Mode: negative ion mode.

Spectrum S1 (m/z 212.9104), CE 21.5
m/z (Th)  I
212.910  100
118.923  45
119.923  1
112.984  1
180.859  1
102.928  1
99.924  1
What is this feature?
Likely inorganic or metal-containing ion. Confidence 0.80. It comes off at 7.4 min.

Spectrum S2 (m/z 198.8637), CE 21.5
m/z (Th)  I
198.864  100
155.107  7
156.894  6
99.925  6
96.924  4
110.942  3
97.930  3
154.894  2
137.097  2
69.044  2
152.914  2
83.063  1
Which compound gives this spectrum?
Likely inorganic or metal-containing ion. Confidence 0.80. The spectrum may be mixed. It comes off at 7.4 min.

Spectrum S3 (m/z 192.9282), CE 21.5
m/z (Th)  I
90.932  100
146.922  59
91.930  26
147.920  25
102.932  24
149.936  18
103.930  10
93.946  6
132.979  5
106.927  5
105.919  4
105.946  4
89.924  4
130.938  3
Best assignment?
Likely inorganic or metal-containing ion. Confidence 0.80. It comes off at 7.4 min.

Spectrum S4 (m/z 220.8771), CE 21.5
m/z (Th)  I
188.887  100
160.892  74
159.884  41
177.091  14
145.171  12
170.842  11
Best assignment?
Likely inorganic or metal-containing ion. Confidence 0.80. It comes off at 7.4 min.

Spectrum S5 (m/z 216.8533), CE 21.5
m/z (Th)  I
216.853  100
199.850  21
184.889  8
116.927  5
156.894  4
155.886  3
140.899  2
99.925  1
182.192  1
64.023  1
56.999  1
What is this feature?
Likely inorganic or metal-containing ion. Confidence 0.80. It comes off at 7.4 min.

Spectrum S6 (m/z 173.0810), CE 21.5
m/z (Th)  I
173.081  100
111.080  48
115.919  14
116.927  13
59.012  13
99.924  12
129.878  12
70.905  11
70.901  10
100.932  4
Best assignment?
Likely inorganic or metal-containing ion. A better scan would help confirm this. Confidence 0.78. It comes off at 7.5 min.

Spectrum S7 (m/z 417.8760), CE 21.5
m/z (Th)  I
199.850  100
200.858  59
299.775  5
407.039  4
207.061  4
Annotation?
Likely inorganic or metal-containing ion. Confidence 0.80. It comes off at 7.4 min.

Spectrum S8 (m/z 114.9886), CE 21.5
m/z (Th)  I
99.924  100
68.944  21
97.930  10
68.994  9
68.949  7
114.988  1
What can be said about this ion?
Likely inorganic or metal-containing ion. Confidence 0.80. The spectrum may be mixed. It comes off at 7.5 min.

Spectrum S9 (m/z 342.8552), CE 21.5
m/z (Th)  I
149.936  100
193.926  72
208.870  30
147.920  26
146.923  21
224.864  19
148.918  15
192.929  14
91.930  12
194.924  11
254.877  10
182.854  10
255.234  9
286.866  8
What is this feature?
Likely inorganic or metal-containing ion. Confidence 0.80. It comes off at 7.4 min.

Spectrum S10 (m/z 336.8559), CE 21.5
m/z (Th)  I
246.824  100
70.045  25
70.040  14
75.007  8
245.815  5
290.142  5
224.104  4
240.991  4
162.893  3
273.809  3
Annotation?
Likely inorganic or metal-containing ion. Confidence 0.80. It comes off at 7.4 min.

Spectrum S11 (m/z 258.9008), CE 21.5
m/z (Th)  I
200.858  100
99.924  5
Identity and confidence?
Likely inorganic or metal-containing ion. A better scan would help confirm this. Confidence 0.78. It comes off at 7.4 min.

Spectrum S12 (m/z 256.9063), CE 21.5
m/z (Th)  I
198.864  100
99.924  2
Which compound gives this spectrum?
Likely inorganic or metal-containing ion. A better scan would help confirm this. Confidence 0.78. It comes off at 7.4 min.

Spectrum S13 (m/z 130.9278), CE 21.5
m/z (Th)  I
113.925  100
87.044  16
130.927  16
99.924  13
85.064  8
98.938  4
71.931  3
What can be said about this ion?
Likely inorganic or metal-containing ion. Confidence 0.80. It comes off at 7.4 min.

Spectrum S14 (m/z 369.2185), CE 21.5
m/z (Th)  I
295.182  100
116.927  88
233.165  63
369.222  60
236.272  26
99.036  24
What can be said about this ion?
Best ion formula, uncertain: C22H29N2O3-. A better scan would help confirm this. It comes off at 7.4 min.

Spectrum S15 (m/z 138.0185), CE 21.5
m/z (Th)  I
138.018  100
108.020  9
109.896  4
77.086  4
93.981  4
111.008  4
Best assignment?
Likely inorganic or metal-containing ion. A better scan would help confirm this. Confidence 0.78. It comes off at 7.4 min.

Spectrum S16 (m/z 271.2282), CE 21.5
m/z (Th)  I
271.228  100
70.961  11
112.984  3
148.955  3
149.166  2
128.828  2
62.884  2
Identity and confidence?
Best ion formula, uncertain: C16H31O3-. It comes off at 7.5 min.

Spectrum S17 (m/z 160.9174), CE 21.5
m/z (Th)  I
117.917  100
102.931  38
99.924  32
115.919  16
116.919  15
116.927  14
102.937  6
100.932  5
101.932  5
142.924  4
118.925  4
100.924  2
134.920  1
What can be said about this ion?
Likely inorganic or metal-containing ion. Confidence 0.80. The spectrum may be mixed. It comes off at 7.4 min.

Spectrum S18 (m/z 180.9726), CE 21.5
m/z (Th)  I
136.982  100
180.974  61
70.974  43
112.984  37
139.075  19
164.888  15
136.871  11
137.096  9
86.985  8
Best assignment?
Likely inorganic or metal-containing ion. Confidence 0.80. It comes off at 7.5 min.

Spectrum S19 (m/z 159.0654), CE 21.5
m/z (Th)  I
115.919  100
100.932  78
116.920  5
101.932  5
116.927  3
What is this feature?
Likely inorganic or metal-containing ion. Confidence 0.80. The spectrum may be mixed. It comes off at 7.4 min.

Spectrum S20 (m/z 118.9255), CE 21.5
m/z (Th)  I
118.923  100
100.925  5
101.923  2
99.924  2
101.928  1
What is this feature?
Likely inorganic or metal-containing ion. Confidence 0.80. It comes off at 7.4 min.

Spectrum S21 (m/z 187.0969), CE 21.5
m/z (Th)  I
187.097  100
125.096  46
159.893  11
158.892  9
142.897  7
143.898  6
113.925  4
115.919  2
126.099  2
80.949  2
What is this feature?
Likely inorganic or metal-containing ion. A better scan would help confirm this. Confidence 0.78. It comes off at 7.4 min.

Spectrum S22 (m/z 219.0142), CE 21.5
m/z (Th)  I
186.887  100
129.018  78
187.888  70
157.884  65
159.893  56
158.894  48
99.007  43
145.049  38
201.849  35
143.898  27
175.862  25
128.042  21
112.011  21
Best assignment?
Likely inorganic or metal-containing ion. Confidence 0.80. It comes off at 7.5 min.

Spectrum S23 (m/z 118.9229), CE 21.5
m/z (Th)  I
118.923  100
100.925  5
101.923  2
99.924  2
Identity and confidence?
Likely inorganic or metal-containing ion. Confidence 0.80. It comes off at 7.4 min.

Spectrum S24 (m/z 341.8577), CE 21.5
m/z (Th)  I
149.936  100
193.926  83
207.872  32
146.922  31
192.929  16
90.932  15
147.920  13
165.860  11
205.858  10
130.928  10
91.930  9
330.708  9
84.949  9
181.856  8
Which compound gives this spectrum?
Likely inorganic or metal-containing ion. Confidence 0.80. It comes off at 7.4 min.

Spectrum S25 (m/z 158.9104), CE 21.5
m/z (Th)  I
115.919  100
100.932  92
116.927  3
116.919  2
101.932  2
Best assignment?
Likely inorganic or metal-containing ion. Confidence 0.80. The spectrum may be mixed. It comes off at 7.4 min.

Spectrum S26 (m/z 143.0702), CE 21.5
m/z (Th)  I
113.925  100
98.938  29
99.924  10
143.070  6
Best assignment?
Likely inorganic or metal-containing ion. Confidence 0.80. The spectrum may be mixed. It comes off at 7.4 min.

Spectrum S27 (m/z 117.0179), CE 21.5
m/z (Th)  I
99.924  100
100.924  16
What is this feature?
Likely inorganic or metal-containing ion. A better scan would help confirm this. Confidence 0.78. The spectrum may be mixed. It comes off at 7.4 min.

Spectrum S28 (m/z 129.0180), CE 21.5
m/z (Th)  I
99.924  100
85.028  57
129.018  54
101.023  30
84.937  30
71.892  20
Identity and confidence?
Likely inorganic or metal-containing ion. Confidence 0.65. The spectrum may be mixed. It comes off at 7.4 min.

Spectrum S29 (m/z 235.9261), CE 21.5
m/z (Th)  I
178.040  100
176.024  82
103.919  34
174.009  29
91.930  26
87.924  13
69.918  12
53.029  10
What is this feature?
Likely inorganic or metal-containing ion. A better scan would help confirm this. Confidence 0.78. It comes off at 7.4 min.

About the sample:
Species: Solanum lycopersicum
Mass spectrometer: Thermo Q Exactive Plus Orbitrap
Method: C30 reversed phase, negative mode
Treatment: hypoxia (48 h waterlogging)
Material: roots
Extract: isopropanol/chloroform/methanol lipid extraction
Strain: Moneymaker
This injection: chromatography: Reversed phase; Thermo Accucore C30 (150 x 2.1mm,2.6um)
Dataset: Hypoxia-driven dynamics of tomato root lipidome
